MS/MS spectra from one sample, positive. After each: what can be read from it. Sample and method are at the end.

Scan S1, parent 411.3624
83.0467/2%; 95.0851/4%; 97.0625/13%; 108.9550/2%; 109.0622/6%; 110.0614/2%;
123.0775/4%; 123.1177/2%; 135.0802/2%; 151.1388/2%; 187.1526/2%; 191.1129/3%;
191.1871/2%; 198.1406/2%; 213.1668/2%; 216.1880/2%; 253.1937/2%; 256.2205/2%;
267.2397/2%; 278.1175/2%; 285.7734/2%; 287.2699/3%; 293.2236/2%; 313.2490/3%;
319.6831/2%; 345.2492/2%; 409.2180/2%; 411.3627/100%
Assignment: Tentative composition C29H47O+. A better scan would help confirm this. RT = 13.1 min

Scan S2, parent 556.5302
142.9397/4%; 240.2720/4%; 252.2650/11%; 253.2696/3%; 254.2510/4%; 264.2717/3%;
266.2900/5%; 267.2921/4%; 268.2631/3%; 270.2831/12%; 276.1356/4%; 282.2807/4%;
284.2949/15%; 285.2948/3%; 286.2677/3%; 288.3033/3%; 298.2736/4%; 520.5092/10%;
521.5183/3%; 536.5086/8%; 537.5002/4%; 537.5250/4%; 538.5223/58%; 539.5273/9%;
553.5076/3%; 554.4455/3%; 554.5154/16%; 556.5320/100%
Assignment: The ion is C34H70NO4+. A better scan would help confirm this. RT = 13.1 min

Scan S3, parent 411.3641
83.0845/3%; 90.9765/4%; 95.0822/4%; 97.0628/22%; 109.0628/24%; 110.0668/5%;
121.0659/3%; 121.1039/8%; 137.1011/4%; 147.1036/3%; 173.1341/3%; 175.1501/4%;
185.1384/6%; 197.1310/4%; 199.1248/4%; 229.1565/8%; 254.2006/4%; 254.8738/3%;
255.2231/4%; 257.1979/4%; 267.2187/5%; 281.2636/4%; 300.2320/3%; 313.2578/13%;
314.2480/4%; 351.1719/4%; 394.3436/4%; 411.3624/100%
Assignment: Tentative composition C29H47O+. A better scan would help confirm this. RT = 13.1 min

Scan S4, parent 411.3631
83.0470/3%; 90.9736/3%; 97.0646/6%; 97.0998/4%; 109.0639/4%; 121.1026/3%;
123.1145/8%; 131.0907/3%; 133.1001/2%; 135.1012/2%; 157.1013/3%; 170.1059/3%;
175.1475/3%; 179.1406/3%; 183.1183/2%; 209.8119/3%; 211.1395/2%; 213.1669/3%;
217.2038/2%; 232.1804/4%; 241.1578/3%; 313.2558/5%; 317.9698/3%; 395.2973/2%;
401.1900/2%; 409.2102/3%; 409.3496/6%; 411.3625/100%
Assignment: Tentative composition C29H47O+. A better scan would help confirm this. RT = 13.1 min

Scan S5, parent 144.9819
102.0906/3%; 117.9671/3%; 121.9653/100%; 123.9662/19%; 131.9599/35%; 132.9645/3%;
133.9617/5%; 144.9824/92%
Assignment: Reads as inorganic or metal-containing ion. (p = 0.80). RT = 13.1 min

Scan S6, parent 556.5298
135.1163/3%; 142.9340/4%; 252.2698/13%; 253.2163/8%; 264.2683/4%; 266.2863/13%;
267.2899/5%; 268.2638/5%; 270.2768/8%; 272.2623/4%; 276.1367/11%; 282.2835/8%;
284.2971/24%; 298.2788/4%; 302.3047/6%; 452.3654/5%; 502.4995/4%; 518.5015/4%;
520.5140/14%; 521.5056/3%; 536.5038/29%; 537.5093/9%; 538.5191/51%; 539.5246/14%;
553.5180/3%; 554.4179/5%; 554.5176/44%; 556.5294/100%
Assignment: Likely formula C34H69NO4 ([M+H]+, ion C34H70NO4+). RT = 13.2 min

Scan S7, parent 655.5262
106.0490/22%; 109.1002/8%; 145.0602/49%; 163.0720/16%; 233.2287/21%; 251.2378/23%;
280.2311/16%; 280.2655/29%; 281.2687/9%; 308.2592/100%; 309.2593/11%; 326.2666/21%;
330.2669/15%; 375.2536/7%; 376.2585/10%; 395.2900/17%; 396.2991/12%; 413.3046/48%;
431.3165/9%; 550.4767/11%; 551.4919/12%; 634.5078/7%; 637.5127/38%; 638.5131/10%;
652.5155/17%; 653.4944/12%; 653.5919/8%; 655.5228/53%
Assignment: Tentatively CC(C)CCCCCCCCCCCC(=O)OC(CCCCCCCCCCCC(C)C)CC(=O)NCC(=O)NC(CO)C(=O)O or a related isomer (C37H70N2O7, [M+H]+). Class: Carboxylic acids and derivatives. A better scan would help confirm this. (p = 0.52). RT = 13.2 min.
Possible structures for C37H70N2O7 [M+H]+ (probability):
CC(C)CCCCCCCCCCCC(=O)OC(CCCCCCCCCCCC(C)C)CC(=O)NCC(=O)NC(CO)C(=O)O 0.40
NAGlySer 15:0/17:0, CCCCCCCCCCCCCCC(=O)OC(CCCCCCCC)CCCCCCCC(=O)NCC(=O)NC(CO)C(=O)O 0.11
other 0.49
Fragment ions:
106.0490 C3H8NO3+
109.1002 C8H13+
145.0602 C5H9N2O3+
163.0720 C5H11N2O4+
251.2378 C17H31O+
308.2592 C19H34NO2+
330.2669 C21H34N2O+•
395.2900 C22H39N2O4+
396.2991 C22H40N2O4+•
637.5127 C37H69N2O6+ (H2O lost)
655.5228 precursor

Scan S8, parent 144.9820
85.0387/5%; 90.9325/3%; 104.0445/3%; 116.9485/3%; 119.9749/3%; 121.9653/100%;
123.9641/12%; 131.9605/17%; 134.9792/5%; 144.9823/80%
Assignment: Reads as inorganic or metal-containing ion. (p = 0.80). RT = 13.2 min

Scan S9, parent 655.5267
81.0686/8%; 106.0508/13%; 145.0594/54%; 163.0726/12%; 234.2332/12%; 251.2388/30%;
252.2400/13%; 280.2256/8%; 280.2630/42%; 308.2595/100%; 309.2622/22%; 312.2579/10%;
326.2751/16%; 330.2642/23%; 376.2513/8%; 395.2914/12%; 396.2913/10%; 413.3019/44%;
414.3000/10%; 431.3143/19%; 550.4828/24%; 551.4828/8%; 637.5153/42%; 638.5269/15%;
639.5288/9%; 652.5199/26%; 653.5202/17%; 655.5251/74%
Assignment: Tentatively CC(C)CCCCCCCCCCCC(=O)OC(CCCCCCCCCCCC(C)C)CC(=O)NCC(=O)NC(CO)C(=O)O or a related isomer (C37H70N2O7, [M+H]+). Class: Carboxylic acids and derivatives. A better scan would help confirm this. (p = 0.52). RT = 13.2 min.
Possible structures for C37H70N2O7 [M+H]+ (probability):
CC(C)CCCCCCCCCCCC(=O)OC(CCCCCCCCCCCC(C)C)CC(=O)NCC(=O)NC(CO)C(=O)O 0.40
NAGlySer 15:0/17:0, CCCCCCCCCCCCCCC(=O)OC(CCCCCCCC)CCCCCCCC(=O)NCC(=O)NC(CO)C(=O)O 0.11
other 0.49
Fragment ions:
106.0508 C3H8NO3+
280.2256 C17H30NO2+
280.2630 C18H34NO+
308.2595 C19H34NO2+
330.2642 C18H36NO4+
395.2914 C22H39N2O4+
413.3019 C22H41N2O5+
550.4828 C34H64NO4+ (C3H7NO3 lost)
637.5153 C37H69N2O6+ (H2O lost)
655.5251 precursor

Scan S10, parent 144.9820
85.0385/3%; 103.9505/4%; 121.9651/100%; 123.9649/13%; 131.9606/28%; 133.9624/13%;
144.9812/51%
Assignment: Reads as inorganic or metal-containing ion. (p = 0.80). RT = 13.2 min

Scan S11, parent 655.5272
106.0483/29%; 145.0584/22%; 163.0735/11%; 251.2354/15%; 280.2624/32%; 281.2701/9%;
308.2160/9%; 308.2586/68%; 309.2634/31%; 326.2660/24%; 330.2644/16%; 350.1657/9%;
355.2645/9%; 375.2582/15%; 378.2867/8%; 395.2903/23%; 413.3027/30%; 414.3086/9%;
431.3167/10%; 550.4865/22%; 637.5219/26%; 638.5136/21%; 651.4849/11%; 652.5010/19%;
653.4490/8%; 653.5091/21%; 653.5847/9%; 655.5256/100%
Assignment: The ion is C37H71N2O7+. A better scan would help confirm this. RT = 13.2 min

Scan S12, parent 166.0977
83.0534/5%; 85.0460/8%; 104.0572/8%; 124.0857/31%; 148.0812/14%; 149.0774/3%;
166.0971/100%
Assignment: The ion is C8H12N3O+. A better scan would help confirm this. RT = 13.2 min

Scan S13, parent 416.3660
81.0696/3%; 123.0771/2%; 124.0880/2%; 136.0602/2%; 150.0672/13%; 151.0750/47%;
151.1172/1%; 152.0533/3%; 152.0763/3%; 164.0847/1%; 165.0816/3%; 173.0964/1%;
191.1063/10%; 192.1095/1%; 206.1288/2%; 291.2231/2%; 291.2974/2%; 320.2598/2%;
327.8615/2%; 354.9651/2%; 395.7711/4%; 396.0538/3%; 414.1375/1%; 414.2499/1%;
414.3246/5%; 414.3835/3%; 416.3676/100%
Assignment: By mass alone: 81.0696 C6H9+. Ranked ion formulas (unconfirmed): C24H51NO2P+ (score 0.20, explains 42%). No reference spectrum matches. RT = 13.2 min

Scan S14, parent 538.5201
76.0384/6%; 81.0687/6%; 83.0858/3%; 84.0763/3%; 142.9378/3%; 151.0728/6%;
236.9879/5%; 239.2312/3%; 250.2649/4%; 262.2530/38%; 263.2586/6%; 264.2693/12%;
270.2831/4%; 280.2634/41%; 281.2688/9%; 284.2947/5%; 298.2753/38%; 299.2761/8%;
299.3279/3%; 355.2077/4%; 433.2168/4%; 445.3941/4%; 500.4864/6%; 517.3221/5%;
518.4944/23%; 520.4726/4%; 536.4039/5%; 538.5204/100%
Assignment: Likely the lipid Cer 34:1;O2 (C34H67NO3, [M+H]+). (p = 0.72). RT = 13.2 min.
Fragment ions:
76.0384 C2H6NO2+
83.0858 C6H11+
262.2530 C18H32N+
264.2693 C18H34N+
280.2634 C18H34NO+
284.2947 C18H38NO+
298.2753 C18H36NO2+
538.5204 precursor

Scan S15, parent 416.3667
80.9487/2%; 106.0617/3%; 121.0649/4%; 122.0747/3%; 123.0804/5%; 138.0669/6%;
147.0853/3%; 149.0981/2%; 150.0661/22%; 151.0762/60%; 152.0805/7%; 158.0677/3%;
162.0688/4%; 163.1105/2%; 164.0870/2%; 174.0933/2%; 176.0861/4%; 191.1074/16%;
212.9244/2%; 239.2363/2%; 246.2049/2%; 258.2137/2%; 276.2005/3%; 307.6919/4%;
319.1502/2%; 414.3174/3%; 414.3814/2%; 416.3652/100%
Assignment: By mass alone: 123.0804 C8H11O+, 121.0649 C8H9O+. No formula scored well. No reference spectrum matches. RT = 13.2 min

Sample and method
Source: Mus musculus
MS platform: maXis
Preparation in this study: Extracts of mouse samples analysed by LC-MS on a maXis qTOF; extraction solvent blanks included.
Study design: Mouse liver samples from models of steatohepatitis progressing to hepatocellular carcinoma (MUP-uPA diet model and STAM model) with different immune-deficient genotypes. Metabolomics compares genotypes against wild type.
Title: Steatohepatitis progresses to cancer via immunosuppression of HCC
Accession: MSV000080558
